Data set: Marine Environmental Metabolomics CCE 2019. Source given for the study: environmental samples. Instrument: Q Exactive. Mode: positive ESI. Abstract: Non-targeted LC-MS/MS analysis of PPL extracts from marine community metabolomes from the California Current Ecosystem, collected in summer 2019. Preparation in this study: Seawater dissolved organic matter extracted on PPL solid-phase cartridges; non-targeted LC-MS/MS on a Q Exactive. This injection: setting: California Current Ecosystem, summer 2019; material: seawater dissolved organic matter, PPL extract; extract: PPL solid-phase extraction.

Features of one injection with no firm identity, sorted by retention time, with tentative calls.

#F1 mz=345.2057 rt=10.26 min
strong (>30%): 88.0763 95.0860 [C7H11+] 197.1326 [C15H17+] 203.1429 [C14H19O+] 253.1594 [C18H21O+ (C3H8O3 lost)] 271.1680 284.2667 285.1491 [C18H21O3+ (C3H8O lost)] 285.1855 [C19H25O2+ (C2H4O2 lost)] 313.1803 [C20H25O3+ (CH4O lost)] 327.1961 [C21H27O3+ (H2O lost)] 345.2067 [C21H29O4+ (precursor)]
medium (5-30%): 81.0704 [C6H9+] 107.0856 [C8H11+] 109.0650 [C7H9O+] 119.0861 [C9H11+] 133.1015 [C10H13+] 137.0964 [C9H13O+] 159.1170 [C12H15+] 171.1174 [C13H15+] 183.1163 185.1322 [C14H17+] 218.1664 [C15H22O+•] 225.1278 [C16H17O+] 243.1383 [C16H19O2+] 271.1339 [C17H19O3+ (C4H10O lost)] 295.1697 [C20H23O2+ (CH6O2 lost)] 313.1431
Call: The ion is C21H29O4+. Estimated probability 1.00.

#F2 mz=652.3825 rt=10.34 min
strong (>30%): 184.0735 [C5H15NO4P+]
medium (5-30%): 86.0970 [C5H12N+] 124.9999 [C2H6O4P+] 652.3858 [C31H59NO11P+ (precursor)]
weak (<5%): 79.0547 81.0706 91.0548 93.0702 [C7H9+] 95.0498 [C6H7O+] 95.0858 [C7H11+] 109.1014 119.0859 121.1009 125.9820 131.0857 133.1013 135.0806 256.8913 469.3174
Call: Best ion formula, uncertain: C31H59NO11P+.

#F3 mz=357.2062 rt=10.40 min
strong (>30%): 81.0704 [C6H9+] 91.0548 [C7H7+] 93.0705 [C7H9+] 95.0861 [C7H11+] 105.0702 [C8H9+] 107.0859 [C8H11+] 109.1015 [C8H13+] 117.0700 [C9H9+] 119.0858 [C9H11+] 121.0651 [C8H9O+] 133.1012 [C10H13+] 135.0804 [C9H11O+] 145.1011 [C11H13+] 157.1013 [C12H13+] 159.1167 [C12H15+] 171.1171 [C13H15+] 265.1228 296.1043 297.1493 [C19H21O3+ (C3H8O lost)] 297.1854 [C20H25O2+ (C2H4O2 lost)] 325.1436 325.1804 [C21H25O3+ (CH4O lost)] 339.1964 [C22H27O3+ (H2O lost)] 357.2068 [C22H29O4+ (precursor)]
medium (5-30%): 95.0498 [C6H7O+] 121.1013 [C9H13+] 131.0856 [C10H11+] 143.0853 [C11H11+]
Call: The ion is C22H29O4+. Estimated probability 1.00.

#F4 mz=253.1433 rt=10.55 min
strong (>30%): 95.0861 [C7H11+] 193.1224 [C12H17O2+ (C2H4O2 lost)] 211.1479 221.1170 [C13H17O3+ (CH4O lost)]
medium (5-30%): 81.0704 [C6H9+] 83.0862 [C6H11+] 93.0705 [C7H9+] 97.1018 [C7H13+] 107.0860 [C8H11+] 109.0653 [C7H9O+] 109.1016 [C8H13+] 119.0857 [C9H11+] 121.1014 [C9H13+] 123.1170 [C9H15+] 133.1010 [C10H13+] 137.0599 [C8H9O2+] 161.0963 [C11H13O+ (C3H8O3 lost)] 165.0553 [C9H9O3+ (C5H12O lost)] 169.1008 [C13H13+ (CH8O4 lost)] 175.1119 [C12H15O+ (C2H6O3 lost)] 183.1172 195.1172 209.1320 211.1121 217.1962 225.1649 235.1493 238.1356
Call: Likely formula C14H20O4 ([M+H]+, ion C14H21O4+). This scan alone may not settle the call. Estimated probability 0.75.

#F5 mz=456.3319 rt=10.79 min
strong (>30%): 85.0290 [C4H5O2+] 221.1172 [C13H17O3+]
medium (5-30%): 89.0604 137.0965 [C9H13O+] 155.1429 [C10H19O+] 161.0964 [C11H13O+] 175.1118 [C12H15O+] 193.1221 [C12H17O2+] 203.1063 [C13H15O2+] 277.1801 321.2062 439.3054 [C25H43O6+ (NH3 lost)]
weak (<5%): 81.0706 [C6H9+] 93.0704 95.0860 [C7H11+] 105.0704 107.0860 109.1016 119.0859 121.1014 133.1010 [C10H13+] 137.1327 145.1226 [C8H17O2+] 147.1170 157.1015 163.1330 [C8H19O3+] 165.0548 383.2436
Call: Best ion formula, uncertain: C25H46NO6+. Estimated probability 0.88.

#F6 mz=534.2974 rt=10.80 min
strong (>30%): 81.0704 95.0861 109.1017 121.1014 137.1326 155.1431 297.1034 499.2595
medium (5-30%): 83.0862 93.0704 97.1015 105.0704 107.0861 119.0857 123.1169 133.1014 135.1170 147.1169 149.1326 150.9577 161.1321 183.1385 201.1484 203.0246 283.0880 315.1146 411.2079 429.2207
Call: Fragments with one fitting formula: 155.1431 C10H19O+, 149.1326 C11H17+, 147.1169 C11H15+, 137.1326 C10H17+, 135.1170 C10H15+, 133.1014 C10H13+, 123.1169 C9H15+, 121.1014 C9H13+, 119.0857 C9H11+, 109.1017 C8H13+, 107.0861 C8H11+, 105.0704 C8H9+, 97.1015 C7H13+, 95.0861 C7H11+, 93.0704 C7H9+, 83.0862 C6H11+, 81.0704 C6H9+.

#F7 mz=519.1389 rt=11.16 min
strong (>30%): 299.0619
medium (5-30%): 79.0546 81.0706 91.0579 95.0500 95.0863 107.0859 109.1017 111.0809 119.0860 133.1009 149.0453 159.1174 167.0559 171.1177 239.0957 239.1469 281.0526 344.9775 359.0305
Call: Reads as siloxane background ion. Estimated probability 0.95.

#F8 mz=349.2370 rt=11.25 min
strong (>30%): 149.0235 [C8H5O3+]
medium (5-30%): 81.0704 [C6H9+] 85.1018 [C6H13+] 107.0860 [C8H11+] 119.0857 [C9H11+]
weak (<5%): 89.0602 93.0700 95.0861 [C7H11+] 97.0652 105.0703 109.1018 [C8H13+] 121.1015 [C9H13+] 123.0806 123.1173 133.1015 147.1167 149.1338 157.1011 159.1171 173.1335 257.1527 259.9403 271.1320 313.9525 313.9887 331.1546
Call: Likely formula C21H32O4 ([M+H]+, ion C21H33O4+). Estimated probability 0.86.

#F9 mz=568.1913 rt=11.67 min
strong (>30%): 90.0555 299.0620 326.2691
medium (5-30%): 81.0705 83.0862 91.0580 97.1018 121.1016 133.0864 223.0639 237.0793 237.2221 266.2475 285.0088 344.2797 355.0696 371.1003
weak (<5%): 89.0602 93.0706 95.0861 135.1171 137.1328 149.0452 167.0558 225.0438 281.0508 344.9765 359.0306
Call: Reads as siloxane background ion. This scan alone may not settle the call. Estimated probability 0.93.

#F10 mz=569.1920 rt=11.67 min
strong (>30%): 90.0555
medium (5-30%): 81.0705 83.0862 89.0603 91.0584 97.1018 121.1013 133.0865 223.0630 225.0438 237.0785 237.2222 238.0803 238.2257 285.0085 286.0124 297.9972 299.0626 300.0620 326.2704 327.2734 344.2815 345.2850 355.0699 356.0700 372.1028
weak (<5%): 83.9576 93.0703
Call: Fragments with one fitting formula: 133.0865 C6H13O3+, 121.1013 C9H13+, 97.1018 C7H13+, 90.0555 C3H8NO2+, 89.0603 C4H9O2+, 83.0862 C6H11+, 81.0705 C6H9+.

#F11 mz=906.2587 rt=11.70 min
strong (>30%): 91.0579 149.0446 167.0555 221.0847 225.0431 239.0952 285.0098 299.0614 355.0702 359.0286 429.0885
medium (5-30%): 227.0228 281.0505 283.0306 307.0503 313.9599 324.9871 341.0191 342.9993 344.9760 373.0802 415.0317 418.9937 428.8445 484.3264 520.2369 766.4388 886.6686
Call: Reads as siloxane background ion. Estimated probability 0.95.

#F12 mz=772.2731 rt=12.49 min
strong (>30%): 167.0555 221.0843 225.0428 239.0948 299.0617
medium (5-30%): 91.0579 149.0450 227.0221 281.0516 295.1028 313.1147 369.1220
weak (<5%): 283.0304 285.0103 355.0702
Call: Reads as siloxane background ion. Estimated probability 0.95.

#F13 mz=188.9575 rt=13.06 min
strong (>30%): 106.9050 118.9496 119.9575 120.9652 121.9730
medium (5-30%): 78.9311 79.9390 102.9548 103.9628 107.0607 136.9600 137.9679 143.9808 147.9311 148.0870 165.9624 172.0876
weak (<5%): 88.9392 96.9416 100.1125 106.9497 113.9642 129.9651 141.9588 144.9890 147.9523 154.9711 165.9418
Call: Reads as inorganic or metal-containing ion. Estimated probability 0.80.

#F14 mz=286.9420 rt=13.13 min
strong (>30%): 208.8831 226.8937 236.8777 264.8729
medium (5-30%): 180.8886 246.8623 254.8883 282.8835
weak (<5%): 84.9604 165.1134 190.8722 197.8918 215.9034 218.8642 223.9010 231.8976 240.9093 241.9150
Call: Reads as inorganic or metal-containing ion. Estimated probability 0.80.
